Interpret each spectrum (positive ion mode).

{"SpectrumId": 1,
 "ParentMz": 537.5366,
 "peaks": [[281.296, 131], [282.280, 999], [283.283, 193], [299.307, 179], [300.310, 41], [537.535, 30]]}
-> [M+H]+ of C34H68N2O2; a weak lead is N-[2-(hexadecanoylamino)ethyl]hexadecanamide, CCCCCCCCCCCCCCCC(=O)NCCNC(=O)CCCCCCCCCCCCCCC or something close to it. RT 12.0 min.
Peak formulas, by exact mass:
- 537.535: precursor
- 299.307: C18H39N2O+
- 282.280: C18H36NO+
- 281.296: C18H37N2+
Candidates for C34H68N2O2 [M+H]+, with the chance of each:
- N-[2-(hexadecanoylamino)ethyl]hexadecanamide, CCCCCCCCCCCCCCCC(=O)NCCNC(=O)CCCCCCCCCCCCCCC: 0.68
- not listed: 0.32

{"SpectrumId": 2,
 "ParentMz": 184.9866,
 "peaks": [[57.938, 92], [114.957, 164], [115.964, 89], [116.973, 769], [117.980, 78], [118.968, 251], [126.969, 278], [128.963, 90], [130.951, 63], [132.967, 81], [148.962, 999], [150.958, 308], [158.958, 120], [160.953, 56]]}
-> Likely inorganic or metal-containing ion. RT 13.2 min.

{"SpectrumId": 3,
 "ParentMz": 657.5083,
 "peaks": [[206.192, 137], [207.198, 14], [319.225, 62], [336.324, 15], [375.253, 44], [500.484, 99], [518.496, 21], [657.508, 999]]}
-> Ion formula probably C39H70NaO6+. A better scan would help confirm this. RT 11.1 min.
Peak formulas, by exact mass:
- 657.508: precursor
- 375.253: C21H36NaO4+
- 319.225: C18H32NaO3+

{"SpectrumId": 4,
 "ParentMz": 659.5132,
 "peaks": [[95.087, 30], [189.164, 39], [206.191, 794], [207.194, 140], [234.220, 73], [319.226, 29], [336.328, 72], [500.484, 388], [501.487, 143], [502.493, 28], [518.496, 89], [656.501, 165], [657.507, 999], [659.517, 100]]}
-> Composition C36H72N2O6P+; not identified further. RT 10.9 min.

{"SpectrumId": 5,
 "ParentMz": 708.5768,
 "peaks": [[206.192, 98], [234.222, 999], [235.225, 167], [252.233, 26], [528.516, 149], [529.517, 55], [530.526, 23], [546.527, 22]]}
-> Likely the lipid HexCer 36:2;O2 (C42H79NO8, [M+H-H2O]+). A better scan would help confirm this. RT 10.8 min.
Peak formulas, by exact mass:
- 528.516: C36H66NO+
- 234.222: C16H28N+
- 206.192: C14H24N+

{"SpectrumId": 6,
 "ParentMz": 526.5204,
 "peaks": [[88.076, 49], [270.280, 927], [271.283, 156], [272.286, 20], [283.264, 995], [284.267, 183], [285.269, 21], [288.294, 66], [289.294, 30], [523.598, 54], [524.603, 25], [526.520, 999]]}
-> Ion formula probably C33H68NO3+. The call may need more than this one scan. RT 12.9 min.
Peak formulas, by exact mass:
- 526.520: precursor
- 283.264: C18H35O2+
- 270.280: C17H36NO+
- 88.076: C4H10NO+

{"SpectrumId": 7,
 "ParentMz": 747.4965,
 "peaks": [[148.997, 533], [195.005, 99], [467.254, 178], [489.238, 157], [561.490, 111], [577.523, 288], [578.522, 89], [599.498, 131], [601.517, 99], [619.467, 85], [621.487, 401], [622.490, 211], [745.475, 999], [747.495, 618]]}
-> Composition C41H73NaO8P+; not identified further. RT 10.7 min.

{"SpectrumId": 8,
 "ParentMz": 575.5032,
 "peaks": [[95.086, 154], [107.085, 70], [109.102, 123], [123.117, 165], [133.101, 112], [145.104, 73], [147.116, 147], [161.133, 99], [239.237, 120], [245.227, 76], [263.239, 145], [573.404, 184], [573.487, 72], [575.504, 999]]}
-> By mass alone: 161.133 C12H17+, 123.117 C9H15+, 109.102 C8H13+, 95.086 C7H11+. No formula scored well. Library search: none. RT 10.9 min.

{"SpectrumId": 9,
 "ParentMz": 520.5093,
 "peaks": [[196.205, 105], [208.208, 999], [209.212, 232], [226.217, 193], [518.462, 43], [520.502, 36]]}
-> Ion formula probably C34H66NO2+. This ion alone may not settle the call. RT 11.4 min.
Peak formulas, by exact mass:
- 208.208: C14H26N+

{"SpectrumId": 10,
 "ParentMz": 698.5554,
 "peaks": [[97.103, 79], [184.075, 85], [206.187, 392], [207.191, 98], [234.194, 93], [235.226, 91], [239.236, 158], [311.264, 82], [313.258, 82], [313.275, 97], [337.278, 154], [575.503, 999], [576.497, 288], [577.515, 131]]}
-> By mass alone: 97.103 C7H13+. No formula scored well. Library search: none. RT 10.3 min.

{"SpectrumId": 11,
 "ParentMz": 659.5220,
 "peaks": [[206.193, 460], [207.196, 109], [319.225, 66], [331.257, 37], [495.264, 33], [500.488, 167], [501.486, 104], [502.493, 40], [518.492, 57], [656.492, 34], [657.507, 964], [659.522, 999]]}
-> Ion formula probably C36H71N2O8+. RT 11.1 min.

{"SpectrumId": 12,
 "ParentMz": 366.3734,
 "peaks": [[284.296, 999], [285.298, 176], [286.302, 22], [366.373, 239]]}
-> [M+H]+ of C24H47NO; probably N-cyclohexyloctadecanamide, CCCCCCCCCCCCCCCCCC(=O)NC1CCCCC1 or a near isomer. RT 10.1 min.
Peak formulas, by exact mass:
- 366.373: precursor
- 284.296: C18H38NO+ (loss of C6H10)
Candidates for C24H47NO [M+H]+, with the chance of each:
- N-cyclohexyloctadecanamide, CCCCCCCCCCCCCCCCCC(=O)NC1CCCCC1: 0.78
- not listed: 0.22

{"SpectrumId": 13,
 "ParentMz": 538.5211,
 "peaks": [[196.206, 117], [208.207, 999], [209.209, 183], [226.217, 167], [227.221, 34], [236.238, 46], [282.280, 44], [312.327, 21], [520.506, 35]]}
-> A weak lead: Cer 34:1;O2, C34H67NO3, [M+H]+. RT 11.4 min.
Peak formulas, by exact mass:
- 236.238: C16H30N+
- 226.217: C14H28NO+
- 208.207: C14H26N+
- 196.206: C13H26N+

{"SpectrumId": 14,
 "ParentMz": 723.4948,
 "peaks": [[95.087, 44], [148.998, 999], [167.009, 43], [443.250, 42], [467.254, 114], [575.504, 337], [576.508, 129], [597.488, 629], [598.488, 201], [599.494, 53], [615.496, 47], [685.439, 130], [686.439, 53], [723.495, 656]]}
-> [M+Na]+ of C39H73O8P; a weak lead is CCCCCC=CCC=CCCCCCCCC(=O)OCC(COP(=O)(O)OCC)OC(=O)CCCCCCCCCCCCCCC or something close to it. RT 12.1 min.
Peak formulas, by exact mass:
- 723.495: precursor
- 575.504: C35H68NaO4+
- 167.009: C2H9NaO5P+
- 148.998: C2H7NaO4P+
- 95.087: C7H11+
Candidates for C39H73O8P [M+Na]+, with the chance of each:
- 1-palmitoyl-2-linoleoyl-glycero-3-phosphoethanol, CCCCCC=CCC=CCCCCCCCC(=O)OC(COC(=O)CCCCCCCCCCCCCCC)COP(=O)(O)OCC: 0.30
- CCCCCC=CCC=CCCCCCCCC(=O)OCC(COP(=O)(O)OCC)OC(=O)CCCCCCCCCCCCCCC: 0.20
- CCCCCC=CCC=CCCCCCCCC(=O)OC(COC(=O)C(C)CCCCCCCCCCCCC)COP(=O)(O)OCC: 0.04
- not listed: 0.46

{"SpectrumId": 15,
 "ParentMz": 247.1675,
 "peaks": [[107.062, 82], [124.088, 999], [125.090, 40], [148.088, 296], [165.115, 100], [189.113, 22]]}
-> Ion formula probably C12H19N6+. RT 13.2 min.
Peak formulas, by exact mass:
- 165.115: C8H13N4+ (loss of C4H6N2)
- 148.088: C8H10N3+ (loss of C4H9N3)
- 124.088: C6H10N3+

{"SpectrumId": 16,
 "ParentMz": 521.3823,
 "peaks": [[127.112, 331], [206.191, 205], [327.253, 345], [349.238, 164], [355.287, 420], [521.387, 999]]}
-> Ion formula probably C29H54NaO6+. RT 10.7 min.
Peak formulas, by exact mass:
- 521.387: precursor
- 355.287: C21H39O4+
- 349.238: C19H34NaO4+
- 327.253: C17H36NaO4+
- 127.112: C8H15O+

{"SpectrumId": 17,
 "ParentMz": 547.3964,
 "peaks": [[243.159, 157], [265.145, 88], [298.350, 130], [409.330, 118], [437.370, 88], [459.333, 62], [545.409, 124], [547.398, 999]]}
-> Composition C31H56NaO6+; not identified further. A better scan would help confirm this. RT 10.9 min.

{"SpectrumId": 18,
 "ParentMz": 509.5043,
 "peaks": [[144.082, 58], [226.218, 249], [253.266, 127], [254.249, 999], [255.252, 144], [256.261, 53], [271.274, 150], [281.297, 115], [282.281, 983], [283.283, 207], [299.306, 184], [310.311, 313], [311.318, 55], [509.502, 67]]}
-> [M+H]+ of C32H64N2O2; a weak lead is N-[2-(tetradecanoylamino)ethyl]hexadecanamide, CCCCCCCCCCCCCCCC(=O)NCCNC(=O)CCCCCCCCCCCCC or something close to it. RT 11.2 min.
Peak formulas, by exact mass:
- 509.502: precursor
- 310.311: C20H40NO+
- 282.281: C18H36NO+
- 281.297: C18H37N2+
- 254.249: C16H32NO+
- 253.266: C16H33N2+
- 226.218: C14H28NO+
Candidates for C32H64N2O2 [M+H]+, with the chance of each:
- N-[2-(tetradecanoylamino)ethyl]hexadecanamide, CCCCCCCCCCCCCCCC(=O)NCCNC(=O)CCCCCCCCCCCCC: 0.50
- not listed: 0.50

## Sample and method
Source given for the study: food metagenome
MS platform: maXis
Study design: Food and beverage samples from Italy, including plants, insects, dairy and processed foods, were profiled by untargeted LC-MS/MS after ethanol-water extraction. The design is a survey of many food types, with no treatment groups.
Method: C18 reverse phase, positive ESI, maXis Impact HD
Material: black ant
Extract: ethanol-water (19:1)
Title: GFOP - Food - Italy - Italy plate2
MassIVE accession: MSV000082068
